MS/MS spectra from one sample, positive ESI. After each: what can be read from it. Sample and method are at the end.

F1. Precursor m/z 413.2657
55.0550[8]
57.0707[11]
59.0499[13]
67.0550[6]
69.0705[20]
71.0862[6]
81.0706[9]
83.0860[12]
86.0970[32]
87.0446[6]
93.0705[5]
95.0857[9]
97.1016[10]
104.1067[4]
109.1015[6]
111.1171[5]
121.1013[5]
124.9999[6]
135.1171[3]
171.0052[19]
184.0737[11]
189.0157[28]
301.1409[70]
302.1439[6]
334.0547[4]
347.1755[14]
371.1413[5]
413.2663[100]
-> Small ions: 121.1013 C9H13+, 111.1171 C8H15+, 109.1015 C8H13+, 104.1067 C5H14NO+, 97.1016 C7H13+, 95.0857 C7H11+, 93.0705 C7H9+, 87.0446 C4H7O2+, 86.0970 C5H12N+, 83.0860 C6H11+, 81.0706 C6H9+, 71.0862 C5H11+, 69.0705 C5H9+, 67.0550 C5H7+. No formula scored well. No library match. Retention time: 62.3 min.

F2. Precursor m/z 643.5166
55.0550[3]
59.0498[4]
67.0549[6] (C5H7+)
69.0705[5] (C5H9+)
81.0704[8] (C6H9+)
83.0860[6] (C6H11+)
93.0702[4]
95.0859[10] (C7H11+)
97.1015[4] (C7H13+)
109.1014[6] (C8H13+)
121.1013[3]
184.0734[3]
245.2269[3]
256.2630[5]
262.2527[60] (C18H32N+)
263.2567[5]
280.2635[17] (C18H34NO+)
500.4824[100] (C34H62NO+)
501.4860[16]
518.4932[26] (C34H64NO2+)
-> Tentatively CCCCCCCCCC=CCCC=CC(O)C(COP(=O)(O)CCN)NC(=O)CCCCCCCCCCCCCCC or a related isomer (C36H71N2O5P, [M+H]+). Class: Sphingolipids. Estimated probability 0.52. Retention time: 62.3 min.
Candidates for C36H71N2O5P [M+H]+, with the chance of each: CCCCCCCCCC=CCCC=CC(O)C(COP(=O)(O)CCN)NC(=O)CCCCCCCCCCCCCCC, p=28%; not listed, p=72%

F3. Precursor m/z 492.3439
55.0551[6] (C4H7+)
57.0706[18] (C4H9+)
67.0550[7] (C5H7+)
69.0705[14] (C5H9+)
71.0860[8] (C5H11+)
81.0704[14] (C6H9+)
83.0857[13] (C6H11+)
86.0969[33] (C5H12N+)
90.9771[18]
95.0860[18] (C7H11+)
97.1016[6] (C7H13+)
104.1074[15] (C5H14NO+)
111.1171[6] (C8H15+)
184.0734[7] (C5H15NO4P+)
272.8736[8]
274.8734[14]
320.3310[100] (C22H42N+)
321.3360[7]
336.8047[17]
338.3408[47]
338.8013[31]
340.7978[30]
364.7798[9]
366.7757[25]
413.2263[8]
413.3227[41]
418.3082[6] (C22H45NO4P+ (C3H6O2 lost))
462.3333[8]
-> Likely the lipid LPE O-20:2 (C25H50NO6P, [M+H]+). Estimated probability 0.81. Retention time: 62.2 min.

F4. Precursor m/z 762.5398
55.0550[14] (C4H7+)
57.0343[7] (C3H5O+)
57.0707[19] (C4H9+)
67.0430[5]
67.0549[5] (C5H7+)
69.0705[41] (C5H9+)
71.0737[5]
71.0862[13] (C5H11+)
81.0705[8] (C6H9+)
83.0860[44] (C6H11+)
85.1016[8] (C6H13+)
86.0969[64] (C5H12N+)
93.0703[4]
95.0861[8] (C7H11+)
97.1015[34] (C7H13+)
109.1016[4] (C8H13+)
111.1171[19] (C8H15+)
125.1329[5] (C9H17+)
146.9816[100] (C2H5NaO4P+)
177.1642[3]
184.0737[3]
462.3341[3]
557.4918[22] (C35H66NaO3+)
558.4971[3]
579.4738[64]
580.4779[12]
703.4658[29]
704.4705[6]
-> Ion C42H78NNaO7P+, likely [M+Na]+ of C42H78NO7P; structure open. Class: Glycerophospholipids. Estimated probability 0.85. Retention time: 62.4 min.

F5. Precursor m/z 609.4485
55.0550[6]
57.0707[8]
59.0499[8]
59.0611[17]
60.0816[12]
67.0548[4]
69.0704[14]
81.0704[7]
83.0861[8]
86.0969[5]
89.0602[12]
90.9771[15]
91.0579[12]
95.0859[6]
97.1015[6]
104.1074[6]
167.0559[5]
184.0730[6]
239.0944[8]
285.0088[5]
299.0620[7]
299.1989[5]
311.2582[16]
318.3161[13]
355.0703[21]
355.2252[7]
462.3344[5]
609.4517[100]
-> Small ions: 104.1074 C5H14NO+, 97.1015 C7H13+, 95.0859 C7H11+, 89.0602 C4H9O2+, 86.0969 C5H12N+, 83.0861 C6H11+, 81.0704 C6H9+, 69.0704 C5H9+, 67.0548 C5H7+, 59.0611 C2H7N2+, 59.0499 C3H7O+. Possible markers: 104.1074 (choline), 89.0602 (polyethylene glycol unit). No formula scored well. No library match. Retention time: 62.4 min.

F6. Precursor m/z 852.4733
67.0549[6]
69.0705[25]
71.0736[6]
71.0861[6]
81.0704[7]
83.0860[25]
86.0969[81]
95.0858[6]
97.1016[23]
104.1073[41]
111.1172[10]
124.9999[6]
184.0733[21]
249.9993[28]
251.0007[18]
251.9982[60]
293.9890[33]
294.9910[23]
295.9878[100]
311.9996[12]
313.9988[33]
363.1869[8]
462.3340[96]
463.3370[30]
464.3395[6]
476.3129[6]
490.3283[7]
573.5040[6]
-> Small ions: 111.1172 C8H15+, 104.1073 C5H14NO+, 97.1016 C7H13+, 95.0858 C7H11+, 86.0969 C5H12N+, 83.0860 C6H11+, 81.0704 C6H9+, 71.0861 C5H11+, 69.0705 C5H9+, 67.0549 C5H7+. Possible markers: 104.1073 (choline). No formula scored well. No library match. Retention time: 62.4 min.

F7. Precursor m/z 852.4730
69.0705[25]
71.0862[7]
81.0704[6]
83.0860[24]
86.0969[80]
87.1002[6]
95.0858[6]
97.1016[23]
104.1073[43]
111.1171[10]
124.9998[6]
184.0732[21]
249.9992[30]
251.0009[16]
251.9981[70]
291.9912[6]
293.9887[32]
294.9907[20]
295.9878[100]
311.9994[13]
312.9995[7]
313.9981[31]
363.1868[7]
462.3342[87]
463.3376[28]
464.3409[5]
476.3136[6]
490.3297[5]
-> Small ions: 111.1171 C8H15+, 104.1073 C5H14NO+, 97.1016 C7H13+, 95.0858 C7H11+, 86.0969 C5H12N+, 83.0860 C6H11+, 81.0704 C6H9+, 71.0862 C5H11+, 69.0705 C5H9+. Possible markers: 104.1073 (choline). No formula scored well. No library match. Retention time: 62.3 min.

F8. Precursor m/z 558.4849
55.0551[5] (C4H7+)
57.0343[5] (C3H5O+)
57.0707[7] (C4H9+)
59.0500[23] (C3H7O+)
67.0548[1] (C5H7+)
69.0706[16] (C5H9+)
70.0738[1]
71.0863[4] (C5H11+)
81.0703[2] (C6H9+)
83.0861[14] (C6H11+)
84.0891[1]
85.1017[3] (C6H13+)
86.0968[1]
95.0858[3] (C7H11+)
97.1015[9] (C7H13+)
98.1051[1]
104.1074[3] (C5H14NO+)
109.1013[2] (C8H13+)
111.1170[3] (C8H15+)
115.0757[1]
117.0912[8] (C6H13O2+)
135.1170[1]
175.1332[2] (C9H19O3+)
184.0739[2]
462.3330[1]
558.4854[100] (C34H65NNaO3+ precursor)
-> Likely the lipid Cer 34:2;O2 (C34H65NO3, [M+Na]+). This ion alone may not settle the call. Estimated probability 0.86. Retention time: 62.3 min.

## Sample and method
Sample origin: Bathymodiolus puteoserpentis
Instrument: Q Exactive
Preparation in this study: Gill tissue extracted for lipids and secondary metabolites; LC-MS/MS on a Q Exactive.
Sample: material: gill tissue
Dataset: Bathymodiolus comp
Keywords: metabolomics
MassIVE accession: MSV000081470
